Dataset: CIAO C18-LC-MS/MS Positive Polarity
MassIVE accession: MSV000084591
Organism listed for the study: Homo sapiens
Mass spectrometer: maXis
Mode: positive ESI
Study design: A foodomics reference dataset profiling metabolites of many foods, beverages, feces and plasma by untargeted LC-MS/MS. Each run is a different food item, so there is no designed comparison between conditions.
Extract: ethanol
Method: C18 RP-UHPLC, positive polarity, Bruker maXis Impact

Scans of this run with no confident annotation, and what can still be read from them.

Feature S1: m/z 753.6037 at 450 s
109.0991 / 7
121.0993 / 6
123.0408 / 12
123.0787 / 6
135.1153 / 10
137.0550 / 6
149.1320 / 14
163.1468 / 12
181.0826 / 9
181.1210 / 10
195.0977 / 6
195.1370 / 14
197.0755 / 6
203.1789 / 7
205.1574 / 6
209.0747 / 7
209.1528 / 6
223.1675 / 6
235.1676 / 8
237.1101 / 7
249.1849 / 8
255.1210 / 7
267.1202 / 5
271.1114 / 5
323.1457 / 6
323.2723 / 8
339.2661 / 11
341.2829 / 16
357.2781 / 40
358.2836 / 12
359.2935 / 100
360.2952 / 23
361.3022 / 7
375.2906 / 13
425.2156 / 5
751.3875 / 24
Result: The ion is C48H81O6+. This scan alone may not settle the call.

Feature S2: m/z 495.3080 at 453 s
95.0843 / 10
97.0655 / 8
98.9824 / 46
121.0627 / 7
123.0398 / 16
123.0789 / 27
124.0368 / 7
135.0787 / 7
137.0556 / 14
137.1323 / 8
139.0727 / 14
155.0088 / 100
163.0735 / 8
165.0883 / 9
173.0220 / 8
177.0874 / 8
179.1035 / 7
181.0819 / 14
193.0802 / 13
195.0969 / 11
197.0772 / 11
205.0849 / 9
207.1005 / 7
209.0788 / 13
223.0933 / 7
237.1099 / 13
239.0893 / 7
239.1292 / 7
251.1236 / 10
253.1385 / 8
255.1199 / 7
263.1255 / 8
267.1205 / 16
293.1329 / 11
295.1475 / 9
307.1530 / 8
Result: Ion C24H48O8P+, likely [M+H]+ of C24H47O8P; structure open. This scan alone may not settle the call.
Peak formulas, by exact mass: m/z 267.1205 C14H19O5+; m/z 263.1255 C15H19O4+; m/z 239.0893 C12H15O5+; m/z 223.0933 C12H15O4+; m/z 207.1005 C12H15O3+; m/z 205.0849 C12H13O3+; m/z 163.0735 C10H11O2+; m/z 155.0088 C3H8O5P+; m/z 135.0787 C9H11O+; m/z 121.0627 C8H9O+; m/z 98.9824 H4O4P+; m/z 95.0843 C7H11+

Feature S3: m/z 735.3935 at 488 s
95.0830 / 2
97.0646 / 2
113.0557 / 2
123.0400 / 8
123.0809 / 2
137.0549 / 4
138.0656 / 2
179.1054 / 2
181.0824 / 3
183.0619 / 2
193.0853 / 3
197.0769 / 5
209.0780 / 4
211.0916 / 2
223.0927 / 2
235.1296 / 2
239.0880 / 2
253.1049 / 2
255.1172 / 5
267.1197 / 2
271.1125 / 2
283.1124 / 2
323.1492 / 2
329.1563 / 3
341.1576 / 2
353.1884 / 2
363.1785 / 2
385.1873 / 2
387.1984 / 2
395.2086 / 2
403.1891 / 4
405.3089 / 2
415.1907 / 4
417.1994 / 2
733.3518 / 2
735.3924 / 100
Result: By mass alone: 97.0646 C6H9O+.

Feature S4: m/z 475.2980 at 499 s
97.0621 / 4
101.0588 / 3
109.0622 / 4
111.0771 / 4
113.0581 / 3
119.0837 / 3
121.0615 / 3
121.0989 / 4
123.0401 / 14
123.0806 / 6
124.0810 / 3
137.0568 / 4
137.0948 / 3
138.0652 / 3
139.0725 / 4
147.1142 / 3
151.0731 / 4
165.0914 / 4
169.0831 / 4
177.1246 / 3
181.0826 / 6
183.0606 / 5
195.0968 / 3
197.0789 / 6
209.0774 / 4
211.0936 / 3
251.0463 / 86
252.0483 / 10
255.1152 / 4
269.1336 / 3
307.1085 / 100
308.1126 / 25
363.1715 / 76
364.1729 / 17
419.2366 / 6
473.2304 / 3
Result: Best ion formula, uncertain: C28H44O4P+. This scan alone may not settle the call.

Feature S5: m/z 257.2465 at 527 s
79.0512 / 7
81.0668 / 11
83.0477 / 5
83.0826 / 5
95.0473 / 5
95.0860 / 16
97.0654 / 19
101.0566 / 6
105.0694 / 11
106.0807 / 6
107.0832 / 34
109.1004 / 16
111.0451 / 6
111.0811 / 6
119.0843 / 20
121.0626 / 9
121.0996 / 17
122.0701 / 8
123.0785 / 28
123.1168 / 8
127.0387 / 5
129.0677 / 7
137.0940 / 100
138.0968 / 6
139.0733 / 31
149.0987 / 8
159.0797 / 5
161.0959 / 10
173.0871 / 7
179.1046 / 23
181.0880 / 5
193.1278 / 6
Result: Best ion formula, uncertain: C16H33O2+. Possibly formed in the source. Some main peaks are unassigned, so the spectrum may be mixed.

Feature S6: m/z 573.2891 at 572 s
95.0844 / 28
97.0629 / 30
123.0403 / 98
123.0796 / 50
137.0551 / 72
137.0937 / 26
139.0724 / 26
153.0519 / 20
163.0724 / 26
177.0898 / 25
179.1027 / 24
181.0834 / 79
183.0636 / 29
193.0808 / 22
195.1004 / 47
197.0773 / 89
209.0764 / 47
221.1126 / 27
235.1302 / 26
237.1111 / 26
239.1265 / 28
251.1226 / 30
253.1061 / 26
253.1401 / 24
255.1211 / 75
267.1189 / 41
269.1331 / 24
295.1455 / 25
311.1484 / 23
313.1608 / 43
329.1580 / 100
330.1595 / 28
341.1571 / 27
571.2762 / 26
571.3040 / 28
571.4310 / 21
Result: By mass alone: 95.0844 C7H11+.

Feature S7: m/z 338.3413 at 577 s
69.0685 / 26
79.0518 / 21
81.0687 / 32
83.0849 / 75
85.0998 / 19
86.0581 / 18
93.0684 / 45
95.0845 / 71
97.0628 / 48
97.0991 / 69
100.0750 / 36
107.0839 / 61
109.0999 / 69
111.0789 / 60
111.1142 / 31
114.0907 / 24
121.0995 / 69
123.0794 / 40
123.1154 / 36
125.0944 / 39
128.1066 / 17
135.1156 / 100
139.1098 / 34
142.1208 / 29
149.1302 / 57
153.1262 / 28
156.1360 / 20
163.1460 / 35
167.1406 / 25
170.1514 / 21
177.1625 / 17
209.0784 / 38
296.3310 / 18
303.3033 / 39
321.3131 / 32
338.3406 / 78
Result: Ion C22H44NO+, likely [M+H]+ of C22H43NO; structure open. Likely class: Fatty Acyls.
Peak formulas, by exact mass: m/z 338.3406 C22H44NO+ precursor; m/z 321.3131 C22H41O+ (NH3 lost); m/z 303.3033 C22H39+ (H2O + NH3 lost); m/z 177.1625 C13H21+; m/z 170.1514 C10H20NO+; m/z 167.1406 C11H19O+; m/z 163.1460 C12H19+; m/z 156.1360 C9H18NO+; m/z 153.1262 C10H17O+; m/z 149.1302 C11H17+; m/z 142.1208 C8H16NO+; m/z 139.1098 C9H15O+; m/z 135.1156 C10H15+; m/z 128.1066 C7H14NO+; m/z 125.0944 C8H13O+; m/z 123.1154 C9H15+; m/z 121.0995 C9H13+; m/z 114.0907 C6H12NO+; m/z 111.0789 C7H11O+; m/z 109.0999 C8H13+; m/z 107.0839 C8H11+; m/z 100.0750 C5H10NO+; m/z 95.0845 C7H11+; m/z 93.0684 C7H9+; m/z 85.0998 C6H13+; m/z 83.0849 C6H11+; m/z 81.0687 C6H9+; m/z 69.0685 C5H9+

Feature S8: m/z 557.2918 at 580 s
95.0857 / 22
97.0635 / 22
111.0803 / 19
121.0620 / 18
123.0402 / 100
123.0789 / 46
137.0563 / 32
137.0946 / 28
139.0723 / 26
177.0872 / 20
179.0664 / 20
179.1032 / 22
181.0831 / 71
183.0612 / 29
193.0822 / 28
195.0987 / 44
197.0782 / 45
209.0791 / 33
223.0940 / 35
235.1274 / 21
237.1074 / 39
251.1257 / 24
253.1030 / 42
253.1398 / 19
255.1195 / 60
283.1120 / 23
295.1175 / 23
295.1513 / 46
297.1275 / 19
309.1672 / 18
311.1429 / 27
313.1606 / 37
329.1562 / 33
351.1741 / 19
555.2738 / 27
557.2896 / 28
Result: By mass alone: 111.0803 C7H11O+. Ranked ion formulas (unconfirmed): C26H46NaO11+ 0.16.

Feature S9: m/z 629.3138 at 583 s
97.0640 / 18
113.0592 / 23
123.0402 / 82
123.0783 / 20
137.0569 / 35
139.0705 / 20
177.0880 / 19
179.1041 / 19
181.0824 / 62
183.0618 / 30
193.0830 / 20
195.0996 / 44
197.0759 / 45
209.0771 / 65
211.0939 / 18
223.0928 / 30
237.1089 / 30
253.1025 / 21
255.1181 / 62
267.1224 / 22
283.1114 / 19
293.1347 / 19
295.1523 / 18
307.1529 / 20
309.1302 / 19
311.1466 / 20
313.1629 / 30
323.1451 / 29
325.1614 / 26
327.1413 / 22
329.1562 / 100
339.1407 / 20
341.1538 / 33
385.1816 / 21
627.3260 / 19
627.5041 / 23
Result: By mass alone: 113.0592 C6H9O2+.

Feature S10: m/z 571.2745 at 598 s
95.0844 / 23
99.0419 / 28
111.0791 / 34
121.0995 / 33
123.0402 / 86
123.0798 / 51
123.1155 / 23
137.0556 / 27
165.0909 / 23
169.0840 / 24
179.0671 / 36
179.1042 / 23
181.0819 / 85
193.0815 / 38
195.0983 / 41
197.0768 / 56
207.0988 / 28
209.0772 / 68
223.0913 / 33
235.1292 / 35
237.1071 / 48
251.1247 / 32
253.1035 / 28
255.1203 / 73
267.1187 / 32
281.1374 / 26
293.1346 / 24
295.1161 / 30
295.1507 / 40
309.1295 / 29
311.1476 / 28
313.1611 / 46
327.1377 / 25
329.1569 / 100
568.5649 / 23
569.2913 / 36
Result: By mass alone: 123.1155 C9H15+, 121.0995 C9H13+, 95.0844 C7H11+.

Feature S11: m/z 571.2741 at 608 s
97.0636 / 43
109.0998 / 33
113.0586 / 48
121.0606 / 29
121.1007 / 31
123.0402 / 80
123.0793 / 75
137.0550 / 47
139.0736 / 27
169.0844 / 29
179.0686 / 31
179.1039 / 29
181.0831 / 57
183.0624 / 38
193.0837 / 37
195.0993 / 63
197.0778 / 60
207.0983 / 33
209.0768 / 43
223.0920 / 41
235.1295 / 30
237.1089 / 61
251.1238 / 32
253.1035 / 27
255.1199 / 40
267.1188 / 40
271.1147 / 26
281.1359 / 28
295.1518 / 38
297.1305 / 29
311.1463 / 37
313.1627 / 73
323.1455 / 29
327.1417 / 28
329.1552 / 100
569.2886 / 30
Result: By mass alone: 121.1007 C9H13+, 109.0998 C8H13+.

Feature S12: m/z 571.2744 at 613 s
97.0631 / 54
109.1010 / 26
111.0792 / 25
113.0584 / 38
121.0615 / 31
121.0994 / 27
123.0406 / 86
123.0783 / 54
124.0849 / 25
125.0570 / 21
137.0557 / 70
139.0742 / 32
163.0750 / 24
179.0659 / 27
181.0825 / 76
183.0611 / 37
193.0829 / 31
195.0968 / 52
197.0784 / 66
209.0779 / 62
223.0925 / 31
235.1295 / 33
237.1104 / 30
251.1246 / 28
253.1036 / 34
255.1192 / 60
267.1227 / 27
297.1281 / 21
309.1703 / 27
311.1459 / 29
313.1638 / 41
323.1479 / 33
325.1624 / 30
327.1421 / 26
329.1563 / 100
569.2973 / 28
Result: By mass alone: 124.0849 C6H10N3+, 121.0994 C9H13+, 109.1010 C8H13+.

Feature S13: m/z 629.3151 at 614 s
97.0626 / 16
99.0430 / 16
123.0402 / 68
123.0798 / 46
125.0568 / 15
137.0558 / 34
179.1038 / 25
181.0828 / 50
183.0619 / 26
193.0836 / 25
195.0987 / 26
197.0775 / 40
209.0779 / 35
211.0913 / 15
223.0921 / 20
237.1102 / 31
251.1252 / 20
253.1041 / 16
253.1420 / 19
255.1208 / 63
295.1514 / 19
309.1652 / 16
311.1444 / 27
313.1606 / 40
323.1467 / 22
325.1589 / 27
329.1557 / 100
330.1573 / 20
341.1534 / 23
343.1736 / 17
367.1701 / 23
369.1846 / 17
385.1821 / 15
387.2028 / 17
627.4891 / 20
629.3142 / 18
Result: Ranked ion formulas (unconfirmed): C29H50NaO13+ 0.08.

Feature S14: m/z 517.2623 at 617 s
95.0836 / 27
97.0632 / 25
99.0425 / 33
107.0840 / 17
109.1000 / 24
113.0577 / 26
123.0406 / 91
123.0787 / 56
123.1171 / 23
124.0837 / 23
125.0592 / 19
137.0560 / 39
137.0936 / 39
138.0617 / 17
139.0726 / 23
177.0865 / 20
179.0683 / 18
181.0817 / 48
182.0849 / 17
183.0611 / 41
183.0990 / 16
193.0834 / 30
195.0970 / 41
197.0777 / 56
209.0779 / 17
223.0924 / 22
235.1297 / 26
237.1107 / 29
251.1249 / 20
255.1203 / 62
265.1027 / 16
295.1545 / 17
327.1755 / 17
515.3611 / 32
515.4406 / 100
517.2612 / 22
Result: By mass alone: 125.0592 C7H9O2+, 109.1000 C8H13+, 107.0840 C8H11+.

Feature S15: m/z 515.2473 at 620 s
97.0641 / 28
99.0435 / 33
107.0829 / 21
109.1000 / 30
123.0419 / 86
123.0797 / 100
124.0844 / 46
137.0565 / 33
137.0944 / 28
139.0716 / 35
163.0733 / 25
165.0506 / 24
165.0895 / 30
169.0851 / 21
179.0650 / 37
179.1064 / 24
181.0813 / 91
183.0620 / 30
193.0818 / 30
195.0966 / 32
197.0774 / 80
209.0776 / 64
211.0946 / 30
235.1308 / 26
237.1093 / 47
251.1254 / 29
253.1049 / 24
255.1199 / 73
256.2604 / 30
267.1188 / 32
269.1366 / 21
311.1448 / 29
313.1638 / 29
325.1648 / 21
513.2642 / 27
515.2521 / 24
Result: Best ion formula, uncertain: C21H35N6O9+. The call may need more than this one scan.
Peak formulas, by exact mass: m/z 235.1308 C14H19O3+; m/z 193.0818 C7H9N6O+; m/z 169.0851 C9H13O3+; m/z 165.0895 C10H13O2+; m/z 163.0733 C10H11O2+; m/z 137.0944 C9H13O+; m/z 109.1000 C8H13+; m/z 99.0435 C5H7O2+; m/z 97.0641 C6H9O+
